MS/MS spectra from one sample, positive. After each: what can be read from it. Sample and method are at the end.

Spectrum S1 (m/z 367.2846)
81.0706|197 [C6H9+];85.1018|1000 [C6H13+];93.0706|225 [C7H9+];95.0861|389 [C7H11+]
105.0703|271 [C8H9+];107.0859|303 [C8H11+];109.1016|380 [C8H13+];119.0858|344 [C9H11+]
121.1014|260 [C9H13+];131.0858|208 [C10H11+];133.1016|334 [C10H13+];145.1016|318 [C11H13+]
157.1012|222 [C12H13+];159.1167|344 [C12H15+];171.1166|198 [C13H15+ (C9H24O4 lost)];173.1327|270 [C13H17+ (C9H22O4 lost)]
175.1485|269 [C13H19+ (C9H20O4 lost)];185.1326|216 [C14H17+ (C8H22O4 lost)];187.1483|401 [C14H19+ (C8H20O4 lost)];193.1590|193 [C13H21O+ (C9H18O3 lost)]
197.1333|226 [C15H17+ (C7H22O4 lost)];199.1483|290 [C15H19+ (C7H20O4 lost)];215.1431|359;275.1648|193
301.2527|514 [C21H33O+ (CH6O3 lost)];313.2532|323 [C22H33O+ (3 H2O lost)];331.2261|206;331.2640|281 [C22H35O2+ (2 H2O lost)]
Result: Ion C22H39O4+, likely [M+H]+ of C22H38O4; structure open. (p = 0.72). Elutes at 615 s.

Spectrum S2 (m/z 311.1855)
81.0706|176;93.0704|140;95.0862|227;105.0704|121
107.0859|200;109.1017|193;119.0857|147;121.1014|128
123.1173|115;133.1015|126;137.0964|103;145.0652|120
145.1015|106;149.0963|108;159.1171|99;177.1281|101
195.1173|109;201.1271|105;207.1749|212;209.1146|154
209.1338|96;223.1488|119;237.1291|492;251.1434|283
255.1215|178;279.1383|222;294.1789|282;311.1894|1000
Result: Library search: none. Formula: undetermined. By mass alone: 159.1171 C12H15+, 149.0963 C10H13O+, 145.1015 C11H13+, 137.0964 C9H13O+, 133.1015 C10H13+, 123.1173 C9H15+, 121.1014 C9H13+, 119.0857 C9H11+, 109.1017 C8H13+, 107.0859 C8H11+, 105.0704 C8H9+, 95.0862 C7H11+, 93.0704 C7H9+, 81.0706 C6H9+. Elutes at 625 s.

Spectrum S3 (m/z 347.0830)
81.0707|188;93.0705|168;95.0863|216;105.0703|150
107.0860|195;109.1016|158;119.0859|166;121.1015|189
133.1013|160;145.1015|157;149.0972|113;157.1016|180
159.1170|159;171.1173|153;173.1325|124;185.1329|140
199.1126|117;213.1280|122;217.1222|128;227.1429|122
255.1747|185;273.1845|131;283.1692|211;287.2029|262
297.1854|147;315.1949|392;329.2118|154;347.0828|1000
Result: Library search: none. Formula: undetermined. By mass alone: 145.1015 C11H13+, 133.1013 C10H13+, 121.1015 C9H13+, 119.0859 C9H11+, 109.1016 C8H13+, 107.0860 C8H11+, 105.0703 C8H9+, 95.0863 C7H11+, 93.0705 C7H9+, 81.0707 C6H9+. Elutes at 644 s.

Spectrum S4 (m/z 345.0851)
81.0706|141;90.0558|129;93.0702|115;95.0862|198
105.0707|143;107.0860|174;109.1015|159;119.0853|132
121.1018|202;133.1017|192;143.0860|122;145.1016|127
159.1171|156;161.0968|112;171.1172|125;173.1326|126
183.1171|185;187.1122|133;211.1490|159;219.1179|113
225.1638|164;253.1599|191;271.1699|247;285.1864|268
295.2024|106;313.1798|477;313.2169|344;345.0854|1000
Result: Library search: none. Formula: undetermined. By mass alone: 143.0860 C11H11+, 133.1017 C10H13+, 121.1018 C9H13+, 109.1015 C8H13+, 107.0860 C8H11+, 105.0707 C8H9+, 95.0862 C7H11+, 93.0702 C7H9+, 90.0558 C3H8NO2+, 81.0706 C6H9+. Elutes at 645 s.

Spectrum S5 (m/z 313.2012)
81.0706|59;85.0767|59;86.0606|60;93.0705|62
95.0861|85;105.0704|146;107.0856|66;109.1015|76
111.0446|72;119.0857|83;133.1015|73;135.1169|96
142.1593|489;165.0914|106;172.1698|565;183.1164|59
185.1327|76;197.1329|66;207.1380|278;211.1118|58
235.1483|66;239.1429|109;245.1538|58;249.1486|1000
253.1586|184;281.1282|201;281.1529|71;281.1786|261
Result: Ion C17H29O5+, likely [M+H]+ of C17H28O5; structure open. Elutes at 625 s.

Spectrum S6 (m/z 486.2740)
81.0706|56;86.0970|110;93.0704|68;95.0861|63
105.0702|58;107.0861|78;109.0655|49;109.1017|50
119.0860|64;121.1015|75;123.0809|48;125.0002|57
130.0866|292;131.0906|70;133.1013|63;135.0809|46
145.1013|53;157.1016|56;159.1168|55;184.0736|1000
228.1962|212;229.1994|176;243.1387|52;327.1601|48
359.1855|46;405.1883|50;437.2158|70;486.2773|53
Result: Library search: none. Formula: undetermined. By mass alone: 157.1016 C12H13+, 145.1013 C11H13+, 133.1013 C10H13+, 130.0866 C6H12NO2+, 121.1015 C9H13+, 119.0860 C9H11+, 109.1017 C8H13+, 107.0861 C8H11+, 105.0702 C8H9+, 95.0861 C7H11+, 93.0704 C7H9+, 86.0970 C5H12N+, 81.0706 C6H9+. Elutes at 609 s.

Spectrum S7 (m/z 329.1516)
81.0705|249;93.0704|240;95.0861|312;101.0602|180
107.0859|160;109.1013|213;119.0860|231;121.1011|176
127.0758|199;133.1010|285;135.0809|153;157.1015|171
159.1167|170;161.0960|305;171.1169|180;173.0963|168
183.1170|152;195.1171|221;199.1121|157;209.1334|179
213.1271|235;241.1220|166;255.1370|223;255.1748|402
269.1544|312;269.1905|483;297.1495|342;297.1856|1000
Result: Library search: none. Formula: undetermined. By mass alone: 171.1169 C13H15+, 157.1015 C12H13+, 135.0809 C9H11O+, 127.0758 C7H11O2+, 121.1011 C9H13+, 119.0860 C9H11+, 109.1013 C8H13+, 107.0859 C8H11+, 101.0602 C5H9O2+, 95.0861 C7H11+, 93.0704 C7H9+, 81.0705 C6H9+. Elutes at 633 s.

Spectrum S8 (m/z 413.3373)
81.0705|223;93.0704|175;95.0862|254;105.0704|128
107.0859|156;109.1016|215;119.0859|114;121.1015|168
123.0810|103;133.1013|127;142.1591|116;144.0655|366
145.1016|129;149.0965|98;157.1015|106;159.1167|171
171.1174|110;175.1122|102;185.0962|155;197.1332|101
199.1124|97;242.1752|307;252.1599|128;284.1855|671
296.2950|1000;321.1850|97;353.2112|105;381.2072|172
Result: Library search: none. Formula: undetermined. By mass alone: 171.1174 C13H15+, 157.1015 C12H13+, 149.0965 C10H13O+, 145.1016 C11H13+, 144.0655 C6H10NO3+, 142.1591 C9H20N+, 133.1013 C10H13+, 123.0810 C8H11O+, 121.1015 C9H13+, 119.0859 C9H11+, 109.1016 C8H13+, 107.0859 C8H11+, 105.0704 C8H9+, 95.0862 C7H11+, 93.0704 C7H9+, 81.0705 C6H9+. Elutes at 636 s.

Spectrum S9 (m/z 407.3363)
81.0708|80 [C6H9+];85.1019|146 [C6H13+];89.0603|1000;91.0548|60 [C7H7+]
95.0495|53 [C6H7O+];95.0860|48 [C7H11+];97.1020|51 [C7H13+];109.0656|45 [C7H9O+]
109.1014|98 [C8H13+];119.0858|52 [C9H11+];121.9154|38;133.0862|435
133.1016|93 [C10H13+];134.8476|38;135.0813|54 [C9H11O+];135.1173|49 [C10H15+]
147.1164|62 [C11H15+];148.8369|38;149.0234|54;149.0960|51 [C10H13O+]
151.0969|58 [C6H15O4+];157.1021|52 [C12H13+];167.0863|51;173.0972|63
177.1133|47;239.1493|93 [C10H23O6+ (C12H24 lost)];375.1963|59;389.2845|64
Result: Tentatively Laureth-5, CCCCCCCCCCCCOCCOCCOCCOCCOCCO or a related isomer (C22H46O6, [M+H]+). Likely class: Organooxygen compounds. (p = 0.68). Elutes at 654 s.
Chance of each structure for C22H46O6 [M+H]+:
- Laureth-5, CCCCCCCCCCCCOCCOCCOCCOCCOCCO 0.18
- other 0.82

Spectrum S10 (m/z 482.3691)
81.0707|82 [C6H9+];85.0655|44 [C5H9O+];85.1019|240 [C6H13+];89.0604|1000 [C4H9O2+]
93.0703|58 [C7H9+];95.0497|60 [C6H7O+];95.0863|66 [C7H11+];105.0706|42 [C8H9+]
107.0858|74 [C8H11+];109.0647|50 [C7H9O+];109.1020|66 [C8H13+];117.0549|244 [C5H9O3+]
119.0859|86 [C9H11+];127.0756|307 [C7H11O2+];129.0202|46;133.0861|656 [C6H13O3+]
135.0813|44 [C9H11O+];135.1173|61 [C10H15+];137.1326|40 [C10H17+];149.0238|89 [C8H5O3+]
149.0973|47 [C10H13O+];163.1122|66 [C11H15O+];177.1125|196 [C8H17O4+];187.0963|102 [C9H15O4+]
239.1474|46;283.1757|305 [C12H27O7+ (C12H25NO lost)];410.3235|45;465.3778|228
Result: Ion C24H52NO8+, likely [M+NH4]+ of C24H48O8; structure open. (p = 0.78). Elutes at 655 s.

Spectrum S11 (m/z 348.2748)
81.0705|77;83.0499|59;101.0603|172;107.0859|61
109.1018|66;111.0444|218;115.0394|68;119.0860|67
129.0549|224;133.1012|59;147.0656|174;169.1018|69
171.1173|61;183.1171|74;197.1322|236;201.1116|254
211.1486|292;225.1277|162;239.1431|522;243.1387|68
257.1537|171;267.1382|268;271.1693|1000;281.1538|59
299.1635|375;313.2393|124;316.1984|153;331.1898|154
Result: Ion formula probably C18H38NO5+. This ion alone may not settle the call. Much of the strong signal is not assigned to this ion. Elutes at 629 s.

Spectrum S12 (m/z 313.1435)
81.0706|97 [C6H9+];85.0654|67 [C5H9O+];91.0548|724 [C7H7+];95.0863|82 [C7H11+]
105.0702|59 [C8H9+];107.0859|86 [C8H11+];109.1015|66 [C8H13+];119.0857|124 [C9H11+ (C10H10O4 lost)]
121.1015|78 [C9H13+ (C10H8O4 lost)];133.1014|127 [C10H13+ (C9H8O4 lost)];142.1592|811;145.1016|108 [C11H13+ (C8H8O4 lost)]
149.0237|330 [C8H5O3+ (C11H16O lost)];157.1016|72 [C12H13+ (C7H8O4 lost)];161.0964|75 [C11H13O+ (C8H8O3 lost)];171.1171|70 [C13H15+ (C6H6O4 lost)]
172.1697|1000;183.1168|87 [C14H15+ (C5H6O4 lost)];189.0912|60 [C12H13O2+ (C7H8O2 lost)];197.1331|85 [C15H17+ (C4H4O4 lost)]
211.1487|63 [C16H19+ (C3H2O4 lost)];221.1325|59 [C17H17+ (C2H4O4 lost)];239.1435|719 [C17H19O+ (C2H2O3 lost)];245.1537|166
253.1221|63;253.1596|221;281.1539|226;313.1433|80 [C19H21O4+ (precursor)]
Result: Ion C19H21O4+, likely [M+H]+ of C19H20O4; structure open. Likely class: Benzene and substituted derivatives. (p = 0.91). Elutes at 632 s.

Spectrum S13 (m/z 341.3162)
81.0706|158 [C6H9+];95.0862|164 [C7H11+];109.1019|129 [C8H13+];114.0916|138 [C6H12NO+]
115.0392|396;119.0856|187 [C9H11+];133.1015|220 [C10H13+];137.0600|346 [C8H9O2+]
142.1592|341 [C9H20N+ (C11H21NO2 lost)];165.0556|174;165.0913|130 [C10H13O2+ (C10H28N2 lost)];170.1544|413 [C10H20NO+ (C10H21NO lost)]
172.1696|492 [C10H22NO+ (C10H19NO lost)];179.1064|165 [C11H15O2+ (C9H26N2 lost)];193.1224|409;212.1648|970 [C12H22NO2+ (C8H19N lost)]
221.1153|190;253.1412|311;267.1386|151;267.1739|187
277.1813|174;281.1535|220;281.2140|461;309.1488|233
309.1843|188;309.2097|134;313.3215|1000 [C19H41N2O+ (CO lost)];341.3165|181 [C20H41N2O2+ (precursor)]
Result: Ion C20H41N2O2+, likely [M+H]+ of C20H40N2O2; structure open. (p = 0.78). Elutes at 635 s.

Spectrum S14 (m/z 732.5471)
81.0705|31;87.0447|141 [C4H7O2+];89.0603|1000 [C4H9O2+];95.0495|50 [C6H7O+]
107.0859|42 [C8H11+];109.0649|32;131.0704|44 [C6H11O3+];133.0861|729 [C6H13O3+]
135.0808|31;159.0812|33;175.0981|31;177.1123|148 [C8H17O4+]
183.1177|33;184.0735|59;547.3354|70 [C24H51O13+ (C12H27N lost)]
Result: Tentatively CCCCCCCCCCCCOCCOCCOCCOCCOCCOCCOCCOCCOCCOCCOCCOCCO or a related isomer (C36H74O13, [M+NH4]+). Likely class: Organooxygen compounds. (p = 0.56). Elutes at 631 s.
Chance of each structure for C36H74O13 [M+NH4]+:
- CCCCCCCCCCCCOCCOCCOCCOCCOCCOCCOCCOCCOCCOCCOCCOCCO 0.56
- CCCCCCCCCCCCC(O)COCCOCCOCCOCCOCCOCCOCCOCCOCCOCCOCCO 0.03
- other 0.41

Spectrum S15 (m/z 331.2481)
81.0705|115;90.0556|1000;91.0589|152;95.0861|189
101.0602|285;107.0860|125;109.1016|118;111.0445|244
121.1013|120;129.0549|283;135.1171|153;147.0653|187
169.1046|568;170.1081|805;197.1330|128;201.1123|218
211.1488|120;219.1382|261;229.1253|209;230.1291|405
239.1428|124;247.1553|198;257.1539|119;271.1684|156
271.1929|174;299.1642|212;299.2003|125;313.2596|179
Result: Ion C18H35O5+, likely [M+H]+ of C18H34O5; structure open. Elutes at 629 s.

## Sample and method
Source given for the study: environmental samples
Instrument: Q Exactive
Preparation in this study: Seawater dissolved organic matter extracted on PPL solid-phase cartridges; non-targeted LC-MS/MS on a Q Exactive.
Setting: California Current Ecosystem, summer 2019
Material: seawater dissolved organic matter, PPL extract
Extract: PPL solid-phase extraction
Project: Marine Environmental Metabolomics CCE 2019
